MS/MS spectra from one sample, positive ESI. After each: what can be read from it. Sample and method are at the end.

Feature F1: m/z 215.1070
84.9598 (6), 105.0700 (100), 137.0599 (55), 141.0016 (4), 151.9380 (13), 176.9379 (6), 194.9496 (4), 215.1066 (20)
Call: [M+H]+ of C14H14O2; best candidate, uncertain: Phenylethyl resorcinol, CC(c1ccccc1)c1ccc(O)cc1O. Estimated probability 0.55. It comes off at 3.8 min.
Fragment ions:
  m/z 215.1066 C14H15O2+ (precursor)
  m/z 137.0599 C8H9O2+ loss of C6H6
  m/z 105.0700 C8H9+ loss of C6H6O2
Ranked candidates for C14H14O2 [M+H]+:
  0.55 Phenylethyl resorcinol, CC(c1ccccc1)c1ccc(O)cc1O
  0.12 Dihydropinosylvin, Oc1cc(O)cc(CCc2ccccc2)c1
  0.04 5-(1-phenylethyl)benzene-1,3-diol, CC(c1ccccc1)c1cc(O)cc(O)c1
  0.29 not listed

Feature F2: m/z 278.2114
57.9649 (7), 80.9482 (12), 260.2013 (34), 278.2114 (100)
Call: Likely formula C17H27NO2 ([M+H]+, ion C17H28NO2+). Estimated probability 0.77. It comes off at 3.8 min.
Fragment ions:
  m/z 278.2114 C17H28NO2+ (precursor)
  m/z 260.2013 C17H26NO+ loss of H2O
Ranked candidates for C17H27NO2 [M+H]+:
  0.11 CC1CC2CC(=O)C3CCCN4CCCCC23C4(O)C1
  0.07 CC1CC(O)C23CC4CN(C)CCC4C2C(=O)CC3C1
  0.05 CC1CC(=O)C23CCCN4CCCC2(C4)C(O)CC3C1
  0.77 not listed

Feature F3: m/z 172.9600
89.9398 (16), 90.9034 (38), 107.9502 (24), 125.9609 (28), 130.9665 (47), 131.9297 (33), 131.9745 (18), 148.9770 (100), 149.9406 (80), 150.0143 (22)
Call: Likely inorganic or metal-containing ion. Estimated probability 0.80. It comes off at 3.9 min.

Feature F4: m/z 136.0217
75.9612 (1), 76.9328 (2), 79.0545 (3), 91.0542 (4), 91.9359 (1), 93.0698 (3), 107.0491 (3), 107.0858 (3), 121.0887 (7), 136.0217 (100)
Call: Best ion formula, uncertain: C7H6NS+. It comes off at 3.9 min.

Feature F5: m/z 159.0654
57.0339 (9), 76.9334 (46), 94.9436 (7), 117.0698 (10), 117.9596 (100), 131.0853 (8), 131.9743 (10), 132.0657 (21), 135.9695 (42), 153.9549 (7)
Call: Best ion formula, uncertain: C7H11O4+. This scan alone may not settle the call. Much of the strong signal is not assigned to this ion. It comes off at 3.9 min.

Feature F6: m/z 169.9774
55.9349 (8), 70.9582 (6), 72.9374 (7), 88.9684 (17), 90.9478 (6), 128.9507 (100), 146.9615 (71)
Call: Likely inorganic or metal-containing ion. Estimated probability 0.80. It comes off at 3.9 min.

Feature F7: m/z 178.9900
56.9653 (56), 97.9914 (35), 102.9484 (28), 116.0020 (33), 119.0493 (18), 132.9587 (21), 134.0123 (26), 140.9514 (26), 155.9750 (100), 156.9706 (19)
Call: Likely inorganic or metal-containing ion. Estimated probability 0.80. It comes off at 4.0 min.

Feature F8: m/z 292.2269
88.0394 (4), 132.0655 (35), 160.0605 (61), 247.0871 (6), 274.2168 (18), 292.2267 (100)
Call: Best ion formula, uncertain: C18H30NO2+. It comes off at 4.0 min.

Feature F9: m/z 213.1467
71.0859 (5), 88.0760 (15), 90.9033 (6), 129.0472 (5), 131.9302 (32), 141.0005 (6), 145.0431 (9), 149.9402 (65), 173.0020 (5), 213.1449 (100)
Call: Likely inorganic or metal-containing ion. Estimated probability 0.80. It comes off at 4.1 min.

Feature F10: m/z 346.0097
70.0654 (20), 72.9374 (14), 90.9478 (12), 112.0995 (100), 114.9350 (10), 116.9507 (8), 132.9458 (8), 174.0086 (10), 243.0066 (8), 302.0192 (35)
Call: Likely iron adduct ion: FeC10H14N2O8+. Estimated probability 0.67. It comes off at 4.1 min.

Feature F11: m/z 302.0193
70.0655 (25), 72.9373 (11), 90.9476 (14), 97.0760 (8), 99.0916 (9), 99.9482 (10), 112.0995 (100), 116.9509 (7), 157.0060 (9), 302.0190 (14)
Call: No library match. Formula: undetermined. It comes off at 4.1 min.

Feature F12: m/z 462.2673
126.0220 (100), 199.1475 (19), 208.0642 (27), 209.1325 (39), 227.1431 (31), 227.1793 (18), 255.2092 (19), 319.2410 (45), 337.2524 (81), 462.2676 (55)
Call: Best ion formula, uncertain: C26H40NO4S+. Estimated probability 0.64. It comes off at 4.1 min.
Fragment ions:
  m/z 462.2676 C26H40NO4S+ (precursor)
  m/z 337.2524 C24H33O+ loss of C2H7NO3S
  m/z 319.2410 C24H31+ loss of C2H9NO4S
  m/z 227.1793 C17H23+
  m/z 227.1431 C16H19O+
  m/z 209.1325 C16H17+
  m/z 208.0642 C7H14NO4S+
  m/z 199.1475 C15H19+
  m/z 126.0220 C2H8NO3S+

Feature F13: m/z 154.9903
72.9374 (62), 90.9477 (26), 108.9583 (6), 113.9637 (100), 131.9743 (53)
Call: Likely inorganic or metal-containing ion. Estimated probability 0.80. It comes off at 4.1 min.

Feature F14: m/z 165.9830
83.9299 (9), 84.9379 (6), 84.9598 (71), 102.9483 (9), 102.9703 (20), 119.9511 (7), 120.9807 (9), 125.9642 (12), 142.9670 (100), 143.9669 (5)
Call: Likely inorganic or metal-containing ion. Estimated probability 0.80. It comes off at 4.2 min.

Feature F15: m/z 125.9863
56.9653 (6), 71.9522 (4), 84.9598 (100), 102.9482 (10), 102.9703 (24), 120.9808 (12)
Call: Likely inorganic or metal-containing ion. Estimated probability 0.80. It comes off at 4.2 min.

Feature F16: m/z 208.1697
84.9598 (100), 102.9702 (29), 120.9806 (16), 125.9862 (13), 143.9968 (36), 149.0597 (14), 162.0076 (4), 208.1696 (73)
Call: Best ion formula, uncertain: C13H22NO+. Another ion of the same compound would help confirm this. Much of the strong signal is not assigned to this ion. It comes off at 4.2 min.

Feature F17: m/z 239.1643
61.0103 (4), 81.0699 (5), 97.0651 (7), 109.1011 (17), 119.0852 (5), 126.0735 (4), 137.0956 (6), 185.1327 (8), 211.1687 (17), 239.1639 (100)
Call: Best ion formula, uncertain: C14H23O3+. Estimated probability 0.89. It comes off at 4.2 min.
Fragment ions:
  m/z 239.1639 C14H23O3+ (precursor)
  m/z 211.1687 C13H23O2+ loss of CO
  m/z 185.1327 C14H17+ loss of 3 H2O
  m/z 137.0956 C9H13O+ loss of C5H10O2
  m/z 119.0852 C9H11+ loss of C5H12O3
  m/z 109.1011 C8H13+ loss of C6H10O3
  m/z 97.0651 C6H9O+ loss of C8H14O2
  m/z 81.0699 C6H9+ loss of C8H14O3
Ranked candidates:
  0.06 CC(C)(O)C(=O)CCC1(C)OC2(C)CCC1C2O as [M+H-H2O]+ (in silico)
  0.06 10-oxatricyclo[5.2.1.02,6]decan-8-yl 2-methylbutanoate, CCC(C)C(=O)OC1CC2OC1C1CCCC21 as [M+H]+
  0.88 not listed

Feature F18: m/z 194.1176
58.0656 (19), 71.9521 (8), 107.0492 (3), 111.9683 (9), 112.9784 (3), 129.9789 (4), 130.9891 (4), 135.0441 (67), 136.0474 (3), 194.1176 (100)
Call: Likely formula C11H16NO2 ([M]+, ion C11H16NO2+). Estimated probability 0.81. It comes off at 4.2 min.
Fragment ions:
  m/z 194.1176 C11H16NO2+ (precursor)
  m/z 135.0441 C8H7O2+ loss of C3H9N
  m/z 107.0492 C7H7O+ loss of C4H9NO
  m/z 58.0656 C3H8N+ loss of C8H8O2
Ranked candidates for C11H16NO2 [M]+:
  0.48 (4-carboxyphenyl)methyl-trimethylazanium, C[N+](C)(C)Cc1ccc(C(=O)O)cc1
  0.03 (3-carboxyphenyl)methyl-trimethylazanium, C[N+](C)(C)Cc1cccc(C(=O)O)c1
  0.49 not listed

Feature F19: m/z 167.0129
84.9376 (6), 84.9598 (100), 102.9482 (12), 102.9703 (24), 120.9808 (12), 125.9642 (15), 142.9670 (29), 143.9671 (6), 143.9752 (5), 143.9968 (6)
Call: Likely inorganic or metal-containing ion. Estimated probability 0.80. It comes off at 4.2 min.

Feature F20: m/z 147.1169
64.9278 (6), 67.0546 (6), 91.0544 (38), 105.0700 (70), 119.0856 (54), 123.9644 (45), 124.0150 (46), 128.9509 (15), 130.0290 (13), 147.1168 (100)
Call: Best ion formula, uncertain: C11H15+. This scan alone may not settle the call. Estimated probability 0.87. It comes off at 4.2 min.
Fragment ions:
  m/z 147.1168 C11H15+ (precursor)
  m/z 119.0856 C9H11+ loss of C2H4
  m/z 105.0700 C8H9+ loss of C3H6
  m/z 91.0544 C7H7+ loss of C4H8
  m/z 67.0546 C5H7+ loss of C6H8

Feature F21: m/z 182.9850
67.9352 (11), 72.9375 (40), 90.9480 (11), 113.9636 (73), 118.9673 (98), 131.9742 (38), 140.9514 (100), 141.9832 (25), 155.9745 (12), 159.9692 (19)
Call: Likely inorganic or metal-containing ion. Estimated probability 0.80. It comes off at 4.3 min.

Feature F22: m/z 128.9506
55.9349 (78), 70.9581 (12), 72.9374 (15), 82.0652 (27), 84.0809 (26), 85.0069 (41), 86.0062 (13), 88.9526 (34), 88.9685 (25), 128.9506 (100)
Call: Likely iron adduct ion: FeC2H3NO2+. Estimated probability 0.97. It comes off at 4.3 min.

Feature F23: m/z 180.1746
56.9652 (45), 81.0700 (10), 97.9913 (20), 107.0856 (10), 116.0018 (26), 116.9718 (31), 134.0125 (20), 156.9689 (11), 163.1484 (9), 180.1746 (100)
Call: Ion formula C12H22N+; adduct and structure open. This scan alone may not settle the call. Much of the strong signal is not assigned to this ion. It comes off at 4.3 min.

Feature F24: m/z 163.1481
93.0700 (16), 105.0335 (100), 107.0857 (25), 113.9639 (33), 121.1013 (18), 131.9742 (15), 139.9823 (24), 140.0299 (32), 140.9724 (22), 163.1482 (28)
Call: Ion formula C12H19+; adduct and structure open. This scan alone may not settle the call. Much of the strong signal is not assigned to this ion. It comes off at 4.3 min.

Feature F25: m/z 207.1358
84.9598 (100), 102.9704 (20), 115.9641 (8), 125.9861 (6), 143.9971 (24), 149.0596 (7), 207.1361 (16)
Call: Ion formula C11H20NaO2+; adduct and structure open. Another ion of the same compound would help confirm this. Much of the strong signal is not assigned to this ion. It comes off at 4.3 min.

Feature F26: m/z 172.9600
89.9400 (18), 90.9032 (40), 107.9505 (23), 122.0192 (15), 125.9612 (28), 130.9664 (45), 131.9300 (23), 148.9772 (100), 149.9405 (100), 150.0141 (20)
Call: Likely inorganic or metal-containing ion. Estimated probability 0.80. It comes off at 4.4 min.

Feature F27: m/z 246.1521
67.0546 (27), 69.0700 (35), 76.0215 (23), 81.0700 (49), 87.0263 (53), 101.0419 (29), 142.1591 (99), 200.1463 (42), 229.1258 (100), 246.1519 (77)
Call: Likely 2-octyl-1,3-thiazolidine-4-carboxylic acid, CCCCCCCCC1NC(C(=O)O)CS1 (C12H23NO2S, [M+H]+). Estimated probability 0.70. It comes off at 4.4 min.
Fragment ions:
  m/z 246.1519 C12H24NO2S+ (precursor)
  m/z 229.1258 C12H21O2S+ loss of NH3
  m/z 200.1463 C11H22NS+ loss of CH2O2
  m/z 142.1591 C9H20N+ loss of C3H4O2S
  m/z 101.0419 C5H9S+ loss of C7H15NO2
  m/z 87.0263 C4H7S+ loss of C8H17NO2
  m/z 81.0700 C6H9+ loss of C6H15NO2S
  m/z 76.0215 C2H6NS+ loss of C10H18O2
  m/z 69.0700 C5H9+ loss of C7H15NO2S
  m/z 67.0546 C5H7+ loss of C7H17NO2S
Ranked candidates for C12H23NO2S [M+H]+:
  0.70 2-octyl-1,3-thiazolidine-4-carboxylic acid, CCCCCCCCC1NC(C(=O)O)CS1
  0.30 not listed

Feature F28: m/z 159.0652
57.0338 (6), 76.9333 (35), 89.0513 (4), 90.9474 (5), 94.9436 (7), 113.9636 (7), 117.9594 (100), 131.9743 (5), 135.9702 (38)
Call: Likely inorganic or metal-containing ion. Estimated probability 0.80. It comes off at 4.4 min.

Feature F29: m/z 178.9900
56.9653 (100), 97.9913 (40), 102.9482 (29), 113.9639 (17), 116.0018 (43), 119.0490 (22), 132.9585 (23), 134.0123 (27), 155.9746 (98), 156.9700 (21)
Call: Likely inorganic or metal-containing ion. Estimated probability 0.80. It comes off at 4.5 min.

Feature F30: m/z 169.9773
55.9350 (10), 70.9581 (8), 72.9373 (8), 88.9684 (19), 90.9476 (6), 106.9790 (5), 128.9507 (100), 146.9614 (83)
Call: Likely inorganic or metal-containing ion. Estimated probability 0.80. It comes off at 4.5 min.

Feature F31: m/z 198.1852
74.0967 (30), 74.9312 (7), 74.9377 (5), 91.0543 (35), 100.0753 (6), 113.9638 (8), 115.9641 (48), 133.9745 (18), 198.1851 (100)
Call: Best ion formula, uncertain: C12H24NO+. This scan alone may not settle the call. It comes off at 4.6 min.

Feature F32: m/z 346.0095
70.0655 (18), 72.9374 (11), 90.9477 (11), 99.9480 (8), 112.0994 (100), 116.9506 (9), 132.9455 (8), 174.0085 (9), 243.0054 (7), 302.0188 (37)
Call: Likely iron adduct ion: FeC10H14N2O8+. Estimated probability 0.67. It comes off at 4.6 min.

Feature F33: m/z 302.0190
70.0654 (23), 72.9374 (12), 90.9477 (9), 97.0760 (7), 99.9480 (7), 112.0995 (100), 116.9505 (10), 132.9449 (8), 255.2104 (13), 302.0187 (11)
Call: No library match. Formula: undetermined. It comes off at 4.6 min.

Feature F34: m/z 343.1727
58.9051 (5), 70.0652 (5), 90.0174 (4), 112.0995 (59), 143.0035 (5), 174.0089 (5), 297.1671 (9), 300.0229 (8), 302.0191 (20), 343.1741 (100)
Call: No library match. Formula: undetermined. Losses from the precursor: CH2O2 to 297.1671. It comes off at 4.6 min.

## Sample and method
Species: Rattus norvegicus
Mass spectrometer: Q Exactive
Preparation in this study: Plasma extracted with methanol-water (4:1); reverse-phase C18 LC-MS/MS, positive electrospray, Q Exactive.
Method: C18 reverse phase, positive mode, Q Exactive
Time: day 60
Extract: methanol-water (4:1)
Treatment: prebiotic diet
Material: blood plasma
Strain: Sprague-Dawley
Light cycle: normal light-dark
Latitude and longitude as deposited: 40.10 N, 102.50 W
Data set: ONR Primary - Rat - plasma
Repository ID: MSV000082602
